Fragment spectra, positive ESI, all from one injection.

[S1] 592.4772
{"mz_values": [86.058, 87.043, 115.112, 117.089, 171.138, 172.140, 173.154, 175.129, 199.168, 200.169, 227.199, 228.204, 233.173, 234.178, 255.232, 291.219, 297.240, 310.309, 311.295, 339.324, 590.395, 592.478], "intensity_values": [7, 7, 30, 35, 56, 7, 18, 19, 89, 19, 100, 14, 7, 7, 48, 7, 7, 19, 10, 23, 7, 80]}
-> Best ion formula, uncertain: C32H66NO8+. Another ion of the same compound would help confirm this. Estimated probability 0.86. RT = 8.7 min.
Assigned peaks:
339.324 C22H43O2+
310.309 C20H40NO+
297.240 C18H33O3+
255.232 C16H31O2+
233.173 C12H25O4+
227.199 C14H27O2+
199.168 C12H23O2+
87.043 C4H7O2+

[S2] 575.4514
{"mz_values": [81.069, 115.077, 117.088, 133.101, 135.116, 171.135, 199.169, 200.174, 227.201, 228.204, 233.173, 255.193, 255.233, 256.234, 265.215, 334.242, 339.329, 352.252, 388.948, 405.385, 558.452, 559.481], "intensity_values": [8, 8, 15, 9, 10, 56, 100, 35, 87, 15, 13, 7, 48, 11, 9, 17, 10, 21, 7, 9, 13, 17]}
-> Composition C32H63O8+; not identified further. A better scan would help confirm this. RT = 8.7 min

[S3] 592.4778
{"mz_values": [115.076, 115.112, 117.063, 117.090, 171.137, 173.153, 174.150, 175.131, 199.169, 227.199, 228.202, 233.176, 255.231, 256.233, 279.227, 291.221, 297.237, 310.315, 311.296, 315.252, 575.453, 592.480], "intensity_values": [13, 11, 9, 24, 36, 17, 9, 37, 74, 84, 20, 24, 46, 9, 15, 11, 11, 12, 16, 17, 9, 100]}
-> Small ions: 173.153 C10H21O2+, 171.137 C10H19O2+, 115.112 C7H15O+. Formula: undetermined. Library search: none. RT = 8.8 min

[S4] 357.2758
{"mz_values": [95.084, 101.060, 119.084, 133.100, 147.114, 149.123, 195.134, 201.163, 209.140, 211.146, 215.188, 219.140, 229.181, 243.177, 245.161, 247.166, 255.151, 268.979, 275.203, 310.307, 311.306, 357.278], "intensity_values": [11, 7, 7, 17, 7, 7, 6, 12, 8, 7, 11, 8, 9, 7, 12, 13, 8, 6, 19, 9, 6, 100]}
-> Small ions: 133.100 C10H13+, 119.084 C9H11+. Formula: undetermined. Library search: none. RT = 8.8 min

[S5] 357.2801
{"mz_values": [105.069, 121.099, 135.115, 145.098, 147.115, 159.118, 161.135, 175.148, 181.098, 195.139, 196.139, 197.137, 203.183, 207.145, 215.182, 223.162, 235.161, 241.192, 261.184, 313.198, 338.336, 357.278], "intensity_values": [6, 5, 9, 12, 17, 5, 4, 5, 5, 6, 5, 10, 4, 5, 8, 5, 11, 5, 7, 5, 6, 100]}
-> Best ion formula, uncertain: C24H37O2+. RT = 8.8 min

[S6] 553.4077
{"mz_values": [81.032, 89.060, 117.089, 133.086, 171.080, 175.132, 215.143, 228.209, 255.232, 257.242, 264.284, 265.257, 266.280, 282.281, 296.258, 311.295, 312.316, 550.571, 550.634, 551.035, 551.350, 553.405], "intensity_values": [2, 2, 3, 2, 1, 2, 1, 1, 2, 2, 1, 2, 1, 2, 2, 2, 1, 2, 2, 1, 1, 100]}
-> Composition C30H58NaO7+; not identified further. Another ion of the same compound would help confirm this. RT = 8.8 min

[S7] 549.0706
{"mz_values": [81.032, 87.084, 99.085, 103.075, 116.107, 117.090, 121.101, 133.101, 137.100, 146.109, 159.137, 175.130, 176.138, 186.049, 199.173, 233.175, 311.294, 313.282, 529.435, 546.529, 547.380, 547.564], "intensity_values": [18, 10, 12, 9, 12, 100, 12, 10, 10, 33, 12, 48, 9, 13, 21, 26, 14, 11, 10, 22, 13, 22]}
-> Small ions: 159.137 C9H19O2+, 133.101 C10H13+, 121.101 C9H13+, 116.107 C6H14NO+, 103.075 C5H11O2+. Formula: undetermined. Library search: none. RT = 8.9 min

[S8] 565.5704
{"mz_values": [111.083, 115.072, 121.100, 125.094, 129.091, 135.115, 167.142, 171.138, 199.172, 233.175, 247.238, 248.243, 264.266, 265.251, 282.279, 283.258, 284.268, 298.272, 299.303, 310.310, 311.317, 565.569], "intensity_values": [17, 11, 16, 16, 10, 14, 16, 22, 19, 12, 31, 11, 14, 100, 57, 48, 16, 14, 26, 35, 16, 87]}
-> Small ions: 171.138 C10H19O2+, 167.142 C11H19O+, 129.091 C7H13O2+, 121.100 C9H13+. Formula: undetermined. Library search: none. RT = 8.9 min

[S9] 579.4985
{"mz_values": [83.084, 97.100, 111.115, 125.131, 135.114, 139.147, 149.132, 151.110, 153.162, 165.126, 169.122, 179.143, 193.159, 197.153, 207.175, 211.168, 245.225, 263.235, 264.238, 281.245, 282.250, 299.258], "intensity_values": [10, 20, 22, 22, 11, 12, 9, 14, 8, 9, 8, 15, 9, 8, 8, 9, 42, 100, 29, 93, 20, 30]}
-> C36H67O5+; most likely C36H66O5 as [M+H]+. No structure assigned. Likely class: Fatty Acyls. Estimated probability 0.90. RT = 8.9 min.
Assigned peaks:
281.245 C18H33O2+
263.235 C18H31O+
245.225 C18H29+
211.168 C13H23O2+
197.153 C12H21O2+
169.122 C10H17O2+
165.126 C11H17O+
153.162 C11H21+
151.110 C10H15O+
149.132 C11H17+
139.147 C10H19+
125.131 C9H17+
111.115 C8H15+
97.100 C7H13+
83.084 C6H11+
Structure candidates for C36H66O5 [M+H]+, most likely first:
CCCCCCC(O)CC=CCCCCCCCC(=O)OC(CC=CCCCCCCCC(=O)O)CCCCCC: 0.22
CCCCCC=CCC(CCCCCCCCC(=O)O)OC(CC=CCCCCC)CCCCCCCCC(=O)O: 0.05
10-[(Z)-10-hydroxyoctadec-12-enoyl]oxyoctadec-12-enoic acid, CCCCCC=CCC(O)CCCCCCCCC(=O)OC(CC=CCCCCC)CCCCCCCCC(=O)O: 0.05
CCCCCCC(CC=CCCCCCCCC(=O)O)OC(CC=CCCCCCCCC(=O)O)CCCCCC: 0.04
not listed: 0.64

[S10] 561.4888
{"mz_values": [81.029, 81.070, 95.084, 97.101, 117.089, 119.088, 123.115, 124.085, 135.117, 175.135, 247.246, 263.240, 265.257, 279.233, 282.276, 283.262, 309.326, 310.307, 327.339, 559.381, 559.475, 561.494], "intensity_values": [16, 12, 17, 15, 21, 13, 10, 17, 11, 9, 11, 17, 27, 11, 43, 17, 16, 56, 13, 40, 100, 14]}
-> Best ion formula, uncertain: C36H65O4+. A better scan would help confirm this. RT = 8.9 min

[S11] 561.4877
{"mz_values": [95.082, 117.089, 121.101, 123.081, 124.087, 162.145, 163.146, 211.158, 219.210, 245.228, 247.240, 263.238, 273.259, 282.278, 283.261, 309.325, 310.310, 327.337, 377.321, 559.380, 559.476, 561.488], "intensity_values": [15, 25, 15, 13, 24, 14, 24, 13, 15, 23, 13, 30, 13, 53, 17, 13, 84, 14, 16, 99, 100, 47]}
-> Best ion formula, uncertain: C36H65O4+. RT = 8.9 min

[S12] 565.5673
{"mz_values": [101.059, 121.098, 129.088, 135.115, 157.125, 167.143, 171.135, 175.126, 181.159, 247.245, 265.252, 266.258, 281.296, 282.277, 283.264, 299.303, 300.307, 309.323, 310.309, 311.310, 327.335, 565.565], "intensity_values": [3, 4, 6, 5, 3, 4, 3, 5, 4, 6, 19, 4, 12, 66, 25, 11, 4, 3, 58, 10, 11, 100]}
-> Best ion formula, uncertain: C36H73N2O2+. Estimated probability 0.64. RT = 8.9 min.
Assigned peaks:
565.565 C36H73N2O2+ precursor
327.335 C20H43N2O+
310.309 C20H40NO+
309.323 C20H41N2+
299.303 C18H39N2O+
282.277 C18H36NO+
265.252 C18H33O+
167.143 C11H19O+
101.059 C5H9O2+
Structure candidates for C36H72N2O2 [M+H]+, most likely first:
N-[2-(hexadecanoylamino)ethyl]octadecanamide, CCCCCCCCCCCCCCCCCC(=O)NCCNC(=O)CCCCCCCCCCCCCCC: 0.38
N-[4-(hexadecanoylamino)butyl]hexadecanamide, CCCCCCCCCCCCCCCC(=O)NCCCCNC(=O)CCCCCCCCCCCCCCC: 0.08
2-[2-(octadecanoylamino)ethyl]hexadecanamide, CCCCCCCCCCCCCCCCCC(=O)NCCC(CCCCCCCCCCCCCC)C(N)=O: 0.03
not listed: 0.51

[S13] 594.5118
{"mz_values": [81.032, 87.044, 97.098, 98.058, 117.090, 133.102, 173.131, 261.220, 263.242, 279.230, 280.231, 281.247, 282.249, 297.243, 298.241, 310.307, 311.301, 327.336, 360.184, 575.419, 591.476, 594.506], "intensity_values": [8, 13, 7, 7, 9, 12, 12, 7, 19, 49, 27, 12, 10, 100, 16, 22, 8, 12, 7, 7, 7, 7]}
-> Composition C36H68NO5+; not identified further. A better scan would help confirm this. Estimated probability 0.93. RT = 8.9 min.
Assigned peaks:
594.506 C36H68NO5+ precursor
310.307 C20H40NO+
297.243 C21H31N+•
279.230 C18H31O2+
261.220 C18H29O+
173.131 C13H17+
117.090 C6H13O2+
87.044 C4H7O2+
81.032 C5H5O+

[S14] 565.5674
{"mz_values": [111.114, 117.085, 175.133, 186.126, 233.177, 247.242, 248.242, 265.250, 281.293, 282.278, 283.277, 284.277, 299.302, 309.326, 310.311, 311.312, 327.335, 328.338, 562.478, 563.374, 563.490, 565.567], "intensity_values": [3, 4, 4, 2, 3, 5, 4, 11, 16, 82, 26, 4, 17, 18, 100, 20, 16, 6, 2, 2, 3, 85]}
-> Composition C36H73N2O2+; not identified further. A better scan would help confirm this. RT = 9.0 min

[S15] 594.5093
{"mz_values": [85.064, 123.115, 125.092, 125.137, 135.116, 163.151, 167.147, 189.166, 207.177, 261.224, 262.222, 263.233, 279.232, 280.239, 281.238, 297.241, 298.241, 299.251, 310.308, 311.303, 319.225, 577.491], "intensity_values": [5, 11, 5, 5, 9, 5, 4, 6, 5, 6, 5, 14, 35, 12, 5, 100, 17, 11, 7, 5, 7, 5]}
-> C36H68NO5+; most likely C36H64O5 as [M+NH4]+. No structure assigned. Likely class: Glycerolipids. Estimated probability 0.86. RT = 9.0 min.
Assigned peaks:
319.225 C20H31O3+
310.308 C20H40NO+
297.241 C18H33O3+
279.232 C18H31O2+
135.116 C10H15+
85.064 C5H9O+

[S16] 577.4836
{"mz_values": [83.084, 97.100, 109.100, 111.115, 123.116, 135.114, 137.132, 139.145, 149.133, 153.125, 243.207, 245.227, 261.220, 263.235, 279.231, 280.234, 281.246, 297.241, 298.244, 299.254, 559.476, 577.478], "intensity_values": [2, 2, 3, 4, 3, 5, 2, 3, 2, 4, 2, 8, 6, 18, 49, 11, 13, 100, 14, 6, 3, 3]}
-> Best ion formula, uncertain: C36H65O5+. A better scan would help confirm this. Estimated probability 0.85. RT = 9.0 min.
Assigned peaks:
577.478 C36H65O5+ precursor
299.254 C18H35O3+
297.241 C18H33O3+
281.246 C18H33O2+
279.231 C18H31O2+
263.235 C18H31O+
261.220 C18H29O+

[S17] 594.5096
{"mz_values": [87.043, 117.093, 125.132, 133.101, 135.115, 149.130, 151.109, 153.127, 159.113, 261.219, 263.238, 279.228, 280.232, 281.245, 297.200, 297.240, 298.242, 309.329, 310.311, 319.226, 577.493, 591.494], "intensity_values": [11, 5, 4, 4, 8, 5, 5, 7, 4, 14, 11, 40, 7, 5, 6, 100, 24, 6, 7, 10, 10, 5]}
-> Best ion formula, uncertain: C36H68NO5+. RT = 9.0 min.
Assigned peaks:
319.226 C20H31O3+
297.240 C18H33O3+
281.245 C18H33O2+
279.228 C18H31O2+
261.219 C18H29O+
153.127 C10H17O+
135.115 C10H15+
133.101 C10H13+
125.132 C9H17+
87.043 C4H7O2+

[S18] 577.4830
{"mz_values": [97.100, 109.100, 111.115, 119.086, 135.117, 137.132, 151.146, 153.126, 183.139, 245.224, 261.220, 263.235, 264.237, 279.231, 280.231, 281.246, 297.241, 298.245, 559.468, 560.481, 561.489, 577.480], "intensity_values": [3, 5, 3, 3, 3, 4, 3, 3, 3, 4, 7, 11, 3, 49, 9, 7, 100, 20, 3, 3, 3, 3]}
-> Best ion formula, uncertain: C36H65O5+. A better scan would help confirm this. Estimated probability 0.81. RT = 9.0 min.
Assigned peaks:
577.480 C36H65O5+ precursor
297.241 C18H33O3+
281.246 C18H33O2+
279.231 C18H31O2+
263.235 C18H31O+
261.220 C18H29O+
245.224 C18H29+
137.132 C10H17+
109.100 C8H13+

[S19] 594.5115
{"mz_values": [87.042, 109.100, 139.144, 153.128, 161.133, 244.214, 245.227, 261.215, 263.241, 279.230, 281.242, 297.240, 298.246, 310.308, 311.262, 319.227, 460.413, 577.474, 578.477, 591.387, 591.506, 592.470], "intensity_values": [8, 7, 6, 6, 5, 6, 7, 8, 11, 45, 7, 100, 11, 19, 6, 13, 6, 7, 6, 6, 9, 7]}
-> Best ion formula, uncertain: C36H68NO5+. Estimated probability 0.61. RT = 9.0 min.
Assigned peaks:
578.477 C35H64NO5+ loss of CH4
460.413 C30H54NO2+ loss of C6H14O3
310.308 C20H40NO+
297.240 C18H33O3+
279.230 C18H31O2+
109.100 C8H13+

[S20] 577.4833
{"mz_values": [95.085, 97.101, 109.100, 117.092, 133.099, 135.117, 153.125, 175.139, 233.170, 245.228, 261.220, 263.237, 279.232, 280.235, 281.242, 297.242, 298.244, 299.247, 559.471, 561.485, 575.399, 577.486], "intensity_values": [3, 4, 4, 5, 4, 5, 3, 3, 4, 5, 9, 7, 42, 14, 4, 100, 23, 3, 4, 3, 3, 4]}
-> Best ion formula, uncertain: C36H65O5+. A better scan would help confirm this. Estimated probability 0.81. RT = 9.0 min.
Assigned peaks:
559.471 C36H63O4+ loss of H2O
297.242 C18H33O3+
261.220 C18H29O+
135.117 C10H15+

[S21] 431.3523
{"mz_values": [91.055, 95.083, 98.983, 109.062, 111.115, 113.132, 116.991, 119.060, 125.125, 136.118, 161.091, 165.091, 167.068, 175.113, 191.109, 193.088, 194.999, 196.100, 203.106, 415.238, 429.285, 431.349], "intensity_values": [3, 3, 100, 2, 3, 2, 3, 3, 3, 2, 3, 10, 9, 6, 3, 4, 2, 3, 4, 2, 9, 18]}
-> Composition C28H47O3+; not identified further. A better scan would help confirm this. Some main peaks are unassigned, so the spectrum may be mixed. RT = 9.0 min

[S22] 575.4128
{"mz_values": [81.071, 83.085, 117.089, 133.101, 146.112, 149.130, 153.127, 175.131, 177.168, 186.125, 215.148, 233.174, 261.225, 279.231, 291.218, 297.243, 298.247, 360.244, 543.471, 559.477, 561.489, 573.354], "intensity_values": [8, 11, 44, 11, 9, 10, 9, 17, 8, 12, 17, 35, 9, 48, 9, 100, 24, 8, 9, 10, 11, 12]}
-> Small ions: 153.127 C10H17O+, 133.101 C10H13+, 83.085 C6H11+. Formula: undetermined. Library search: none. RT = 9.0 min

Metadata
Organism: Homo sapiens
Instrument: maXis
Study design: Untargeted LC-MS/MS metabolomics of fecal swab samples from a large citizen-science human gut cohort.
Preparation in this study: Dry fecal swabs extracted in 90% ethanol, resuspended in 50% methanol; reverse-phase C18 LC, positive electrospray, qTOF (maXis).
Material: feces
Extract: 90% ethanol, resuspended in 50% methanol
Clinical group: healthy
Data set: AmericanGut3K dataset
